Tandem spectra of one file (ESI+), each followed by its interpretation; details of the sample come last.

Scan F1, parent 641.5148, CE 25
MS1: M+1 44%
[337.2755]=2 [C21H37O3+];
[339.2907]=1;
[359.2567]=2;
[361.2733]=1 [C21H38NaO3+];
[641.5146]=100 [C39H70NaO5+ (precursor)]
Identity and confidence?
Tentative composition C39H70NaO5+. It comes off at 699 s.

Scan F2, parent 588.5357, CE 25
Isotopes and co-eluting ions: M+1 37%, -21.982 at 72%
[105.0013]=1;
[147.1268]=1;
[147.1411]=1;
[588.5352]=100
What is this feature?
Ion formula C36H71NNaO3+; adduct and structure open. This ion alone may not settle the call. It comes off at 698 s.

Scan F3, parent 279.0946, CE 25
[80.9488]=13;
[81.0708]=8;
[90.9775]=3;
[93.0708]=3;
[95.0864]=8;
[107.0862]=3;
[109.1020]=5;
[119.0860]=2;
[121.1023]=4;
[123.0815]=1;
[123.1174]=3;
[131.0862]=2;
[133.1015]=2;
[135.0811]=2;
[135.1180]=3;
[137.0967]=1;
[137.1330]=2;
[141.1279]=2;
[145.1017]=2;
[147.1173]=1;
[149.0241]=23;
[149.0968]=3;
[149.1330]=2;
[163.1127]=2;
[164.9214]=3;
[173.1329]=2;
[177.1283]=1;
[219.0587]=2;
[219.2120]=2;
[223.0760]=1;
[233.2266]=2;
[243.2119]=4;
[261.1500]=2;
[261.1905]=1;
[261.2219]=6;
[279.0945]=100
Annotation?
Tentative composition C18H16OP+. This scan alone may not settle the call. The spectrum may be mixed. It comes off at 699 s.

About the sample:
Sample origin: Mus musculus
Instrument: Thermo Q Exactive Plus Orbitrap
Treatment: high-fat diet
Material: liver
Genotype: wild type
Time: 16 weeks
Method: positive mode, reversed phase C18
Run details: chromatography: Reversed phase; ACQUITY UPLC CSH C18 (100 x 2.1mm,1.7um)
Data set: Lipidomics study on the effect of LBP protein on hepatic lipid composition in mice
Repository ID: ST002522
